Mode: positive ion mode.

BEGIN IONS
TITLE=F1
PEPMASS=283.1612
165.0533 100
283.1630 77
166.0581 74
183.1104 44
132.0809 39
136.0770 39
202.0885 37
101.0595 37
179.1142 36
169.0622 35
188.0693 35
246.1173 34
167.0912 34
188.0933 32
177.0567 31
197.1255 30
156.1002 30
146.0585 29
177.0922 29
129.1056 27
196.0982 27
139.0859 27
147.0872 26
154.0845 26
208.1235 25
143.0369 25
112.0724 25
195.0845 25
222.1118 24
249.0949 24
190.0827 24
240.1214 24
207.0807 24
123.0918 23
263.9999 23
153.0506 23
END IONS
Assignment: Low-mass fragments fit 101.0595 C5H9O2+. Retention 64 s.

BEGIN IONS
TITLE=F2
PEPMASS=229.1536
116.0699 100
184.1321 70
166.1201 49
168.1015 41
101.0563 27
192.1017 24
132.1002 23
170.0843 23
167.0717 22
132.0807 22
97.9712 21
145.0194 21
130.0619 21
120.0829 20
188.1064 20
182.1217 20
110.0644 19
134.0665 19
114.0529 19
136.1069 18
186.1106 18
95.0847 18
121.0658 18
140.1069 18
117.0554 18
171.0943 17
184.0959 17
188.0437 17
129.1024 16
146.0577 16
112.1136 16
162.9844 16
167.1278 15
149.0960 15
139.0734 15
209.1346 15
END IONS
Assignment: Tentative composition C11H21N2O3+. This scan alone may not settle the call. Some main peaks are unassigned, so the spectrum may be mixed. Retention 69 s.

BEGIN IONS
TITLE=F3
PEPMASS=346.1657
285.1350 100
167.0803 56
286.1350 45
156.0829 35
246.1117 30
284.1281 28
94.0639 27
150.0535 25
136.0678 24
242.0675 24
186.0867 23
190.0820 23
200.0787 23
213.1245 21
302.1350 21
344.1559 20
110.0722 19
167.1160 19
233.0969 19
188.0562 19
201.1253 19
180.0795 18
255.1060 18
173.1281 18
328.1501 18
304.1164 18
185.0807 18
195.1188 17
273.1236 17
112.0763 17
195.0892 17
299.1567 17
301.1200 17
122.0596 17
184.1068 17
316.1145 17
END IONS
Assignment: Low-mass fragments fit 122.0596 C7H8NO+, 94.0639 C6H8N+. Retention 71 s.

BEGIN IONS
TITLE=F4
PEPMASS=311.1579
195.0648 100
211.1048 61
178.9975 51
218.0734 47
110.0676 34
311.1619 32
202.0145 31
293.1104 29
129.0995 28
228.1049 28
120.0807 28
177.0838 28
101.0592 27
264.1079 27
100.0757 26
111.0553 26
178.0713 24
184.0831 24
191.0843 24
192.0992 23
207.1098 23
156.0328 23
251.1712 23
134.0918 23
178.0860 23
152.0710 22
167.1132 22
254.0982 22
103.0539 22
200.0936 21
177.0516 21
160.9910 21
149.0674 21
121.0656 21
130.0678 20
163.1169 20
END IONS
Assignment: Formula candidates: C15H23N2O5+, score 0.56. If right, neutral C15H22N2O5, [M+H]+. Under C15H23N2O5+: fragment formulas: 211.1048 C10H15N2O3+, 195.0648 C10H11O4+, 192.0992 C11H14NO2+, 178.0860 C10H12NO2+, 120.0807 C8H10N+, 111.0553 C5H7N2O+, 103.0539 C8H7+, 101.0592 C5H9O2+, 100.0757 C5H10NO+. Retention 76 s.

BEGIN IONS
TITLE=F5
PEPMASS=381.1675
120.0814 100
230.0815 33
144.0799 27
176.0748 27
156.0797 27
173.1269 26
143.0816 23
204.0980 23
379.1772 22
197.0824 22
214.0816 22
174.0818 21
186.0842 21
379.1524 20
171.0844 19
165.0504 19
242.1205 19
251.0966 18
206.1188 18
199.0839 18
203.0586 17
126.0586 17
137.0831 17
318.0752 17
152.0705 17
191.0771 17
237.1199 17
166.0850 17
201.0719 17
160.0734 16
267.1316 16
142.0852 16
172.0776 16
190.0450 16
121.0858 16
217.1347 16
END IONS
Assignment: Low-mass fragments fit 156.0797 C11H10N+, 152.0705 C8H10NO2+, 144.0799 C10H10N+. Retention 78 s.

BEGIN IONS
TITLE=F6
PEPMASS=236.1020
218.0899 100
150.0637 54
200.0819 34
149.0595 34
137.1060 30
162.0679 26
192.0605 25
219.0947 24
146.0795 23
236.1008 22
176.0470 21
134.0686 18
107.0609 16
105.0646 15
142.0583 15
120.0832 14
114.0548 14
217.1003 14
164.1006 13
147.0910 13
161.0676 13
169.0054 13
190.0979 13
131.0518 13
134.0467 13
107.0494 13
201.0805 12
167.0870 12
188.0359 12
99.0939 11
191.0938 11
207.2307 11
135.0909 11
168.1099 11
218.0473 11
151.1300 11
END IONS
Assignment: Composition C11H14N3O3+; not identified further. This scan alone may not settle the call. Retention 79 s.

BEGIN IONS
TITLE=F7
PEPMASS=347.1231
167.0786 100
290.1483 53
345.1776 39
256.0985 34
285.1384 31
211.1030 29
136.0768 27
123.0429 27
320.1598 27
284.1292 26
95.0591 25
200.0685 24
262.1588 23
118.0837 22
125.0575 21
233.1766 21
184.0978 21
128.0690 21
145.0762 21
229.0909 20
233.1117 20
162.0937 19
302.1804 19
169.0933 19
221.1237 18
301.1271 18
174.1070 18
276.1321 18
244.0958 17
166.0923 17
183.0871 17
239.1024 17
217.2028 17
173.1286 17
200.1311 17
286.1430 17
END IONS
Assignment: Low-mass fragments fit 95.0591 C5H7N2+. Retention 80 s.

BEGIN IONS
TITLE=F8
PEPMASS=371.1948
371.1918 100 precursor
127.0480 11
311.1732 11 C19H23N2O2+ (C2H4O2 lost)
185.1647 10 C10H21N2O+ (C11H6O3 lost)
271.1413 10 C16H19N2O2+ (C5H8O2 lost)
283.1374 9
239.1026 9 C11H15N2O4+ (C10H12 lost)
177.1060 8
124.0429 7
146.0944 7 C10H12N+
353.1838 7 C21H25N2O3+ (H2O lost)
208.0970 7 C14H12N2+•
187.1086 7
200.1018 7
224.0987 6
223.1125 6
191.1129 6
149.0794 6 C6H13O4+
190.1078 6 C11H14N2O+•
198.1061 6
327.1224 6
285.1592 6 C17H21N2O2+ (C4H6O2 lost)
206.1226 6
153.0505 5
166.0877 5
119.0867 5
185.1043 5
215.0173 5
355.1617 5 C20H23N2O4+ (CH4 lost)
356.1392 5
369.1805 5
203.0843 5 C16H11+ (C5H16N2O4 lost)
207.1102 5 C11H15N2O2+ (C10H12O2 lost)
226.1115 5
254.1210 5
284.1380 5 C18H20O3+•
END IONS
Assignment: Tentative composition C21H27N2O4+. Estimated probability 0.73. Retention 82 s.

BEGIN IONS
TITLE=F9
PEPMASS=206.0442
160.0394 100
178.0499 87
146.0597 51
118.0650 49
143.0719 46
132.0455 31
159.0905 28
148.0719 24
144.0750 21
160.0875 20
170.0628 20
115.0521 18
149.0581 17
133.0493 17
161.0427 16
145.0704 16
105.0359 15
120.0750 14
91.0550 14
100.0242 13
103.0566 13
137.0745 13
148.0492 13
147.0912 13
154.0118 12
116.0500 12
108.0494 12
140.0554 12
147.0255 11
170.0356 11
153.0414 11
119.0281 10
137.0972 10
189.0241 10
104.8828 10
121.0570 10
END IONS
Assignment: Composition C10H8NO4+; not identified further. Some main peaks are unassigned, so the spectrum may be mixed. Retention 83 s.

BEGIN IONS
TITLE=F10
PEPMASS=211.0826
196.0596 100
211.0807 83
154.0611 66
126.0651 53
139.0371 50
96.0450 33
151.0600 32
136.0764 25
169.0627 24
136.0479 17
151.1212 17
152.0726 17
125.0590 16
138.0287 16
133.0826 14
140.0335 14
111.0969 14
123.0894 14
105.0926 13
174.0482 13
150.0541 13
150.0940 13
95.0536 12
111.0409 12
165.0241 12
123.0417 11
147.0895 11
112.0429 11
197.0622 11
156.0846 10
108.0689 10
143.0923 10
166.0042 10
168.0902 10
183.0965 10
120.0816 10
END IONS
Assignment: Composition C8H11N4O3+; not identified further. This scan alone may not settle the call. Retention 84 s.

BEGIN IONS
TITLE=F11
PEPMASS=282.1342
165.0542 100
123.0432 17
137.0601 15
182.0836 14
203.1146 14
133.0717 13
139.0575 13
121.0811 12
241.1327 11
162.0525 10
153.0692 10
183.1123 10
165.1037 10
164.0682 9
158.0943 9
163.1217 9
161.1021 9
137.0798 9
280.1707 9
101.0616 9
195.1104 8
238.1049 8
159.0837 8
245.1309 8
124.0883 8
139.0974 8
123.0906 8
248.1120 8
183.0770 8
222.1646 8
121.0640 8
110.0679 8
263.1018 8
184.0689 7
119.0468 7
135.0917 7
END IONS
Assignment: Low-mass fragments fit 163.1217 C10H15N2+, 123.0906 C7H11N2+. Retention 87 s.

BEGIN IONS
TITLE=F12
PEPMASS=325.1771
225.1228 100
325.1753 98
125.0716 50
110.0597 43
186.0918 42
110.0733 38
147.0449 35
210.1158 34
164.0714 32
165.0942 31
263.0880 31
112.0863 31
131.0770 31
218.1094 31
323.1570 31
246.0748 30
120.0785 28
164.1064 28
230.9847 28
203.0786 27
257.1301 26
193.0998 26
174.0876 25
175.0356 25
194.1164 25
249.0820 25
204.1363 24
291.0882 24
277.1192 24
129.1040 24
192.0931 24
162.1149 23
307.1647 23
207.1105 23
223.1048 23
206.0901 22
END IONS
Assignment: Low-mass fragments fit 164.1064 C10H14NO+, 110.0597 C6H8NO+. Retention 87 s.

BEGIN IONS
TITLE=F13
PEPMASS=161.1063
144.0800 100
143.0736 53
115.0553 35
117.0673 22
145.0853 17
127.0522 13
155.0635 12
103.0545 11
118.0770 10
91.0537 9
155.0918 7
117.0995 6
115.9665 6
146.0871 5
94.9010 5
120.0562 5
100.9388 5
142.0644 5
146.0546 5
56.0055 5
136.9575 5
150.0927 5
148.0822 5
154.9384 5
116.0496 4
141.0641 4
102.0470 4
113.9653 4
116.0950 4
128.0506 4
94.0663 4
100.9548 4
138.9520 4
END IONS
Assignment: Tentative composition C10H13N2+. This scan alone may not settle the call. Retention 90 s.

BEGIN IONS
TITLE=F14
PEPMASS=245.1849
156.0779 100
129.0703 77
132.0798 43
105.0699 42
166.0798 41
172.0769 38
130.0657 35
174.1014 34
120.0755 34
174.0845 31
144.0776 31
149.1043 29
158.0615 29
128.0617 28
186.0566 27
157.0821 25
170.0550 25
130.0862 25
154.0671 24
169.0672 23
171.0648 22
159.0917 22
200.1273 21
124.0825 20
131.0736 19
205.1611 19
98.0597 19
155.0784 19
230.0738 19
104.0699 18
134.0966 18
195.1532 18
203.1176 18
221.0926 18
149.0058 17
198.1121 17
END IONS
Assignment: Precursor loses C2H7N to 200.1273. Low-mass fragments fit 130.0862 C6H12NO2+, 104.0699 C4H10NO2+. Retention 95 s.

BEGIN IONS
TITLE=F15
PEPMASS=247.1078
156.0800 100 C11H10N+ (C2H5NO3 lost)
130.0647 46 C9H8N+ (C4H7NO3 lost)
129.0703 34
146.0605 28
144.0796 27 C10H10N+ (C3H5NO3 lost)
188.0719 26
131.0728 24 C9H9N+•
143.0723 24 C10H9N+•
132.0824 23
158.0944 22 C11H12N+ (C2H3NO3 lost)
155.0727 18 C11H9N+•
157.0875 17 C11H11N+•
147.0857 16
201.0663 16
142.0636 15 C10H8N+ (C3H7NO3 lost)
160.0971 15
149.0944 13 C10H13O+ (C3H2N2O2 lost)
202.0970 13
176.0941 13 C10H12N2O+•
170.9958 12
201.9680 12
160.0723 12
168.0725 12
68.9234 11
133.0847 11
170.0619 11
174.0505 11
164.0472 10
171.0946 10
184.0749 10 C12H10NO+ (CH5NO2 lost)
186.0649 10
206.1065 10
110.0678 10
98.9871 9
124.0880 9
128.0590 9
END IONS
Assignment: Tentative composition C13H15N2O3+. Estimated probability 0.53. Retention 102 s.

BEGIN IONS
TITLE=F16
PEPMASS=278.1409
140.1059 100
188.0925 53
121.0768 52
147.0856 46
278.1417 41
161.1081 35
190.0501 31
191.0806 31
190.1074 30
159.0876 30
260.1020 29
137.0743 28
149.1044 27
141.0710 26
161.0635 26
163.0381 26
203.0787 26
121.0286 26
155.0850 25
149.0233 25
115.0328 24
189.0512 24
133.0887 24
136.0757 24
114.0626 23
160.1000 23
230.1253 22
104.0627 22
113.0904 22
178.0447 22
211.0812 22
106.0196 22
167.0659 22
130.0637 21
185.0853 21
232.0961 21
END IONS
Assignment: Low-mass fragments fit 155.0850 C12H11+, 130.0637 C9H8N+. Commonly read as 130.0637 (indole methylene), though other structures fit. Retention 102 s.

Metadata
Source: Homo sapiens
Instrument: maXis
Study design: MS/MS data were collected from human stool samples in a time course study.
Material: stool
Method: maXis instrument, MS/MS
Title: Human Stool Study from Human Stool
